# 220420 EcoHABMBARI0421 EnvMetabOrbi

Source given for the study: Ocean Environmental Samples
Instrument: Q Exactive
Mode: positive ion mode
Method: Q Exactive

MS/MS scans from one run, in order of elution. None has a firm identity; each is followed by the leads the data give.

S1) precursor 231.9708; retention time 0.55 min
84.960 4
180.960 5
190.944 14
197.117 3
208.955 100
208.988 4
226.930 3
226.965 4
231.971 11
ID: Reads as inorganic or metal-containing ion.

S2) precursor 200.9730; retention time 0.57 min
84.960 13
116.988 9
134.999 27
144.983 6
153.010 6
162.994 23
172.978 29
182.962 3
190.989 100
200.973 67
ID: Reads as calcium adduct ion (CaC8H3NO3+).

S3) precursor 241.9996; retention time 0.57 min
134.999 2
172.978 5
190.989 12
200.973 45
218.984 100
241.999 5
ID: Reads as inorganic or metal-containing ion.

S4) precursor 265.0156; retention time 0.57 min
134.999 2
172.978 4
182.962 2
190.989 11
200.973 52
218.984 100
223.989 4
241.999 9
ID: Reads as metal adduct ion.

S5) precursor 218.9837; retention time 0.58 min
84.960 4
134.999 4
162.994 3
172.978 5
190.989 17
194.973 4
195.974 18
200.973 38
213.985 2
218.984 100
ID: Reads as inorganic or metal-containing ion.

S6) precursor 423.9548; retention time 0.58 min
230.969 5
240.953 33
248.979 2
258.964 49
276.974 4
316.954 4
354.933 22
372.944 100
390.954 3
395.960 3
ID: Reads as inorganic or metal-containing ion.

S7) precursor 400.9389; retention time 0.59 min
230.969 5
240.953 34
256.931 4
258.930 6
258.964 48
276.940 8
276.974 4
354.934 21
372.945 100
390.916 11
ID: Reads as inorganic or metal-containing ion.

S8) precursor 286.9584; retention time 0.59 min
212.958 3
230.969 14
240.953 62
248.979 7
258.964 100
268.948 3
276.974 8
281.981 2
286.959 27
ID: Reads as inorganic or metal-containing ion.

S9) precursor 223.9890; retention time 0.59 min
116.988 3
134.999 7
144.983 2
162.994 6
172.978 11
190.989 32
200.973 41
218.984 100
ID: Reads as metal adduct ion.

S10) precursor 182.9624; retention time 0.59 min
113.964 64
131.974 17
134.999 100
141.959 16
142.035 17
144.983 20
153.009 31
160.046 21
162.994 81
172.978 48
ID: Reads as inorganic or metal-containing ion. A better scan would help confirm this.

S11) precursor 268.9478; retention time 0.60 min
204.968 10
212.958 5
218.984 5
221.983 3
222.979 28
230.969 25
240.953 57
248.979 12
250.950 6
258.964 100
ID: Reads as inorganic or metal-containing ion.

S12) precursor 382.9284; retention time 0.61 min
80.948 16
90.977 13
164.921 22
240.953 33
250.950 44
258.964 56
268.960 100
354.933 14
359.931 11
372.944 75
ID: Reads as inorganic or metal-containing ion.

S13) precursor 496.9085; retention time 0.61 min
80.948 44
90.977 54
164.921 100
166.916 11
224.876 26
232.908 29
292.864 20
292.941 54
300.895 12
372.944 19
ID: Reads as inorganic or metal-containing ion.

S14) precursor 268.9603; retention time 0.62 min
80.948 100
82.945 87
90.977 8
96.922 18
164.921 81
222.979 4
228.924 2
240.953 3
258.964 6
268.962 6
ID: Reads as inorganic or metal-containing ion.

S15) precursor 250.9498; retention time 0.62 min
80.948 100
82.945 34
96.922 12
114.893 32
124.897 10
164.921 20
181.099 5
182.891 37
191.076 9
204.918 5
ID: Reads as inorganic or metal-containing ion.

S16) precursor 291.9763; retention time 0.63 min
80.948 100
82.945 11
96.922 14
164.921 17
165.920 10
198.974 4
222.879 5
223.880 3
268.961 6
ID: Reads as inorganic or metal-containing ion.

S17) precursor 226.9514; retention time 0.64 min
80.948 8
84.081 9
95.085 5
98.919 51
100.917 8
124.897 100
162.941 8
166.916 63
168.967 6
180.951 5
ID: Reads as inorganic or metal-containing ion.

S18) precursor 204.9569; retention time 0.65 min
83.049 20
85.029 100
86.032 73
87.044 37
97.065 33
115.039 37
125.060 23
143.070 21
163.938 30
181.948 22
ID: Reads as inorganic or metal-containing ion. A better scan would help confirm this.

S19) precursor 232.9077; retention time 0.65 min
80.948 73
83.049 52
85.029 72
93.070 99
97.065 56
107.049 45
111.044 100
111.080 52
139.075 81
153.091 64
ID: No confident match or formula.

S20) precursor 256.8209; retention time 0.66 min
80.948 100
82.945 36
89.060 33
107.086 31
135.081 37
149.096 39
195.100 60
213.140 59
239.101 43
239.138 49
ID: Reads as inorganic or metal-containing ion. A better scan would help confirm this.

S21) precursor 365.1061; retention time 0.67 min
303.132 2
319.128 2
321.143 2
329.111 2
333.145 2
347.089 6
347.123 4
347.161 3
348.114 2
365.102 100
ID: Reads as metal adduct ion.

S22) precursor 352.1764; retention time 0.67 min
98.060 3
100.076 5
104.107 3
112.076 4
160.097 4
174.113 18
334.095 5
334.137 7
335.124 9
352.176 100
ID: Fragments with one fitting formula: 174.113 C8H16NO3+, 160.097 C7H14NO3+, 112.076 C6H10NO+, 104.107 C5H14NO+, 100.076 C5H10NO+, 98.060 C5H8NO+. Commonly read as 104.107 (choline), though other structures fit.

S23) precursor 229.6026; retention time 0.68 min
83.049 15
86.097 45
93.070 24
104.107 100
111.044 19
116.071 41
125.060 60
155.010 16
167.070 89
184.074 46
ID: Unknown.

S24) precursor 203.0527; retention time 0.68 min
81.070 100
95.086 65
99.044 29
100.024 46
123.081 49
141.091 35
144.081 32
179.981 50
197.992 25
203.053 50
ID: Unknown.

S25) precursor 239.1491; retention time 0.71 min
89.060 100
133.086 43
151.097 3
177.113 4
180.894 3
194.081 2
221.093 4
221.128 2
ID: [M+H]+ of C10H22O6, probably pentaethylene glycol, OCCOCCOCCOCCOCCO.
Candidates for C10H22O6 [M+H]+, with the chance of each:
  pentaethylene glycol, OCCOCCOCCOCCOCCO: 0.84
  something else: 0.16
Peaks:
  177.113 C8H17O4+ (piece *CCOCCOCCOCCO)
  133.086 C6H13O3+ (piece *CCOCCOCCO)
  89.060 C4H9O2+ (piece *CCOCCO)

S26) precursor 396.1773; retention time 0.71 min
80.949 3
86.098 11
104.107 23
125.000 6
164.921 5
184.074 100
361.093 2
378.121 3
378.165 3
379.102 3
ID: Fragments with one fitting formula: 104.107 C5H14NO+. Commonly read as 104.107 (choline), though other structures fit. Formula candidates: C16H31NO8P+, score 0.17; C18H26N3O7+, score 0.15.

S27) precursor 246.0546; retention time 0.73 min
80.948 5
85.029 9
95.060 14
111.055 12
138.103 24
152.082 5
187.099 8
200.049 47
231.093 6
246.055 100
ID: Best ion formula, uncertain: C8H12N3O4S+.
Peaks:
  246.055 C8H12N3O4S+ precursor
  200.049 C7H10N3O2S+ (loss of CH2O2)
  152.082 C7H10N3O+ (loss of CH2O3S)
  138.103 C7H12N3+
  111.055 C5H7N2O+
  95.060 C5H7N2+
  85.029 C4H5O2+

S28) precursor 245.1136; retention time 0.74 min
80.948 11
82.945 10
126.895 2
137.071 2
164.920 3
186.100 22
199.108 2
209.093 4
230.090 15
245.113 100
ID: [M+H]+ of C10H16N2O5, probably Palythine, COC1=C(NCC(=O)O)CC(O)(CO)CC1=N. Class: Carboxylic acids and derivatives.
Candidates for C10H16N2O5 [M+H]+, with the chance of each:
  Palythine, COC1=C(NCC(=O)O)CC(O)(CO)CC1=N: 0.76
  something else: 0.24
Peaks:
  245.113 C10H17N2O5+ precursor
  230.090 C9H14N2O5+•
  209.093 C10H13N2O3+ (loss of 2 H2O)
  199.108 C9H15N2O3+ (loss of CH2O2)
  137.071 C7H9N2O+

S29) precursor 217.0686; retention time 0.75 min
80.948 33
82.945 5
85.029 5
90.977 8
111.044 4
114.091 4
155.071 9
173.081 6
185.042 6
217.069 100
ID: Best ion formula, uncertain: C7H14NaO6+. A better scan would help confirm this.

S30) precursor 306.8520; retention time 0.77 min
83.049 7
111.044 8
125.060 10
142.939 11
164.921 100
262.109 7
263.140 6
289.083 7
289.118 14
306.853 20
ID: Reads as inorganic or metal-containing ion. A better scan would help confirm this.
